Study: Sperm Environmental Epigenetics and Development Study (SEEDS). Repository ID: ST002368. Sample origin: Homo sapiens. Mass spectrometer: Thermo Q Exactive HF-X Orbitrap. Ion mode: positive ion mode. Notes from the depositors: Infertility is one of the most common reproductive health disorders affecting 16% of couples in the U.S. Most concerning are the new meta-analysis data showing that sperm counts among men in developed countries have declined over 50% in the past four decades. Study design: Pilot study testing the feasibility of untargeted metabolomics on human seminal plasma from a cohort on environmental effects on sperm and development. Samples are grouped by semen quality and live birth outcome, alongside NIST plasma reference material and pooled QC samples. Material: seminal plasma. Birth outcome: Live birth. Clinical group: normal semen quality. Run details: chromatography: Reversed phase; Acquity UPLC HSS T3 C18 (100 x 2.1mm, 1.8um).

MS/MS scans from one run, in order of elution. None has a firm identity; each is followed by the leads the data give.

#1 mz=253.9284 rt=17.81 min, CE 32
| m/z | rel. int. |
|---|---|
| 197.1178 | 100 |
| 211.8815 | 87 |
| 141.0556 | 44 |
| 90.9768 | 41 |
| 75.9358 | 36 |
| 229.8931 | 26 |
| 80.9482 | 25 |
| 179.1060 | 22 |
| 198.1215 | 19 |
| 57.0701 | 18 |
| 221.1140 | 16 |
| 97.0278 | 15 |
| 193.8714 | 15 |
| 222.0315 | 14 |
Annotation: Precursor loses C3H6 to 211.8815. No formula scored well. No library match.

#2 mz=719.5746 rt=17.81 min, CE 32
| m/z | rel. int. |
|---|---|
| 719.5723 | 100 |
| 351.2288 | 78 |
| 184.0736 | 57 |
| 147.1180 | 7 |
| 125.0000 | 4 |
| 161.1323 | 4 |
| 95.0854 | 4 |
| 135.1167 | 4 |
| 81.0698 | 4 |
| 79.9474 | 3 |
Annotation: Low-mass fragments fit 161.1323 C12H17+, 135.1167 C10H15+, 95.0854 C7H11+, 81.0698 C6H9+. No formula scored well. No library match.

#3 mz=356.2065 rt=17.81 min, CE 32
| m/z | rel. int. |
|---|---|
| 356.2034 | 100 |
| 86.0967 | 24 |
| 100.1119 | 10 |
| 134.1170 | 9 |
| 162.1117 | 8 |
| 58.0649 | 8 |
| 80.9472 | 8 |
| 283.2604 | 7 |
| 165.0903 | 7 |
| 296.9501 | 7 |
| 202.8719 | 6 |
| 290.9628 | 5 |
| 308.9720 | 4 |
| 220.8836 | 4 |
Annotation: Low-mass fragments fit 100.1119 C6H14N+, 86.0967 C5H12N+, 58.0649 C3H8N+. Often a marker: 86.0967 (leucine or isoleucine immonium); isomers are possible. No formula scored well. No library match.

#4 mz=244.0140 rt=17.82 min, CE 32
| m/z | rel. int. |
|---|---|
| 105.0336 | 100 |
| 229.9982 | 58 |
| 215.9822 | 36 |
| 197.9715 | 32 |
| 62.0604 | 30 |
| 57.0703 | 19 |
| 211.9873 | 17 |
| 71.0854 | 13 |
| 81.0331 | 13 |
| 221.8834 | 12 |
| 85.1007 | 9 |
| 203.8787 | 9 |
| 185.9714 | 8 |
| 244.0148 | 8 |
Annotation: Precursor loses C2H4 to 215.9822, C2H6O to 197.9715. Low-mass fragments fit 62.0604 C2H8NO+. Formula candidates: C5H12NO6P2+ (score 0.09, explains 69%). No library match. The spectrum may be mixed.

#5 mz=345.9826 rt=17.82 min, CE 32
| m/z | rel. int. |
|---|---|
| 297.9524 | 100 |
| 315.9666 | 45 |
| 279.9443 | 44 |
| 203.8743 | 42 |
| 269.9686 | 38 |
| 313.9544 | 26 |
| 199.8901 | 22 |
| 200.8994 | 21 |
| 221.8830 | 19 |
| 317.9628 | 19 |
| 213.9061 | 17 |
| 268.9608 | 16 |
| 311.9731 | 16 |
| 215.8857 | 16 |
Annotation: Reads as inorganic or metal-containing ion. Confidence 0.80. The spectrum may be mixed.

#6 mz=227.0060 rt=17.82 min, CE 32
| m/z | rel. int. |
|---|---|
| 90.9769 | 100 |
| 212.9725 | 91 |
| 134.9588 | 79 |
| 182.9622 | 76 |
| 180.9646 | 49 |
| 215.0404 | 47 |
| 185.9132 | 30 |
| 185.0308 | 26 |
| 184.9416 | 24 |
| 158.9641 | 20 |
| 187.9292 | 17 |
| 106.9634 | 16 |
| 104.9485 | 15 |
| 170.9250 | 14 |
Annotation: Reads as inorganic or metal-containing ion. Confidence 0.80. The spectrum may be mixed.

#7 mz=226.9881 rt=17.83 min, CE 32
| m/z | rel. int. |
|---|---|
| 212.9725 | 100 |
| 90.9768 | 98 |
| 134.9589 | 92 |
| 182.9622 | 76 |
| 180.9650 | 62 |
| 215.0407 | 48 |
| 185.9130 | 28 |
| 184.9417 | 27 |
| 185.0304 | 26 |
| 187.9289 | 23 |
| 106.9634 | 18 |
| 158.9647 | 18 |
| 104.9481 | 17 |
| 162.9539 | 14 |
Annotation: Reads as inorganic or metal-containing ion. Confidence 0.80. The spectrum may be mixed.

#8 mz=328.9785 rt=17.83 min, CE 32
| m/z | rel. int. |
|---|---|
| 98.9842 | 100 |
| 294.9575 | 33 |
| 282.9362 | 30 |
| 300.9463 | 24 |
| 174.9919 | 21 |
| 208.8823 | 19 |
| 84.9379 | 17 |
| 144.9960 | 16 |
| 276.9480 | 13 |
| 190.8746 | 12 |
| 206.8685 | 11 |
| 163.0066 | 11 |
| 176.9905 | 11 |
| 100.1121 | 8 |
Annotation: Reads as inorganic or metal-containing ion. Confidence 0.80.

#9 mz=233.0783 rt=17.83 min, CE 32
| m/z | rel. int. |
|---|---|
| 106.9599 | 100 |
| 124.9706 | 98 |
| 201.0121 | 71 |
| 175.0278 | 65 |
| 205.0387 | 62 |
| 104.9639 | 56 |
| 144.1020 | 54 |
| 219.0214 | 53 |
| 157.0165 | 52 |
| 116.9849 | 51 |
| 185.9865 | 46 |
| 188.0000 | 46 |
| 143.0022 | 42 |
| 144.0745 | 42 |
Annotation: Low-mass fragments fit 144.1020 C7H14NO2+. No formula scored well. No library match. The spectrum may be mixed.

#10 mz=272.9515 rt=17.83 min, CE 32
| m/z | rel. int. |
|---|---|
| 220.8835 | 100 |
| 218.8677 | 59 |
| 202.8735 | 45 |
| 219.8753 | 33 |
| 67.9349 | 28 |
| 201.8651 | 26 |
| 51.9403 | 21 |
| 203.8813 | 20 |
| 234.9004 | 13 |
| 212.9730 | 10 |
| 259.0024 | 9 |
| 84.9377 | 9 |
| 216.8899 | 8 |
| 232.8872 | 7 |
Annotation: Reads as inorganic or metal-containing ion. Confidence 0.80. The spectrum may be mixed.

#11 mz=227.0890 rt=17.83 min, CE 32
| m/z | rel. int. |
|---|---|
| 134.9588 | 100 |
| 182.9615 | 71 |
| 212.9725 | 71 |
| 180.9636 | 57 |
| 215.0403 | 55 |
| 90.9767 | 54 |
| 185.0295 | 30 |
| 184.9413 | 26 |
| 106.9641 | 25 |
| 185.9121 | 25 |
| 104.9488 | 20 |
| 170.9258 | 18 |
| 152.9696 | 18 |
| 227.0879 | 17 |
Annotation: Reads as inorganic or metal-containing ion. Confidence 0.80. The spectrum may be mixed.

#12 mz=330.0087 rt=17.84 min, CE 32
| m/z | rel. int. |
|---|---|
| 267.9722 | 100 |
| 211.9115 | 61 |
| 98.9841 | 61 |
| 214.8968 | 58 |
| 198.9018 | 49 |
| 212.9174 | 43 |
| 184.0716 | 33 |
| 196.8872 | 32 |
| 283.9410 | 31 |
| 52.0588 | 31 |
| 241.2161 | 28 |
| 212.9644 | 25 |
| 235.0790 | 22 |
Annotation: Reads as inorganic or metal-containing ion. Confidence 0.80.

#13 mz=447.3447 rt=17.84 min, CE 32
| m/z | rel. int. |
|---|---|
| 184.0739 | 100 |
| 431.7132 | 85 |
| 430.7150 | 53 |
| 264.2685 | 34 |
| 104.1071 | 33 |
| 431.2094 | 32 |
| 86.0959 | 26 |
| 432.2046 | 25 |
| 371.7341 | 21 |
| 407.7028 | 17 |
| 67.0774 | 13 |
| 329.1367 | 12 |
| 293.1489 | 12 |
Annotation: Low-mass fragments fit 104.1071 C5H14NO+, 86.0959 C5H12N+. Often a marker: 104.1071 (choline); isomers are possible. No formula scored well. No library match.

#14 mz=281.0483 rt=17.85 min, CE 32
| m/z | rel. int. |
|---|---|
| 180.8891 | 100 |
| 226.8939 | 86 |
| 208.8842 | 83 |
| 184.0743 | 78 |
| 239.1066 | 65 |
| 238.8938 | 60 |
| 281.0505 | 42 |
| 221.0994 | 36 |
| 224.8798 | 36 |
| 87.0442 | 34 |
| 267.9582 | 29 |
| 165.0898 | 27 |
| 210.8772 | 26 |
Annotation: Reads as inorganic or metal-containing ion. A better scan would help confirm this. Confidence 0.78.

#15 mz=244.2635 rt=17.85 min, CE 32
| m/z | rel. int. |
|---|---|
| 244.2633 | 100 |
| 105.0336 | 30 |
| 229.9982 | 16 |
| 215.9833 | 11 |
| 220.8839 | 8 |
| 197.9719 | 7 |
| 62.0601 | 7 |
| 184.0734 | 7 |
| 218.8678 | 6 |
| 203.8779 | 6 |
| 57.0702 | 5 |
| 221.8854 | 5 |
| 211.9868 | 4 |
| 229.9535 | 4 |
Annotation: Ion C15H34NO+, likely [M+H]+ of C15H33NO; structure open. The spectrum may be mixed.
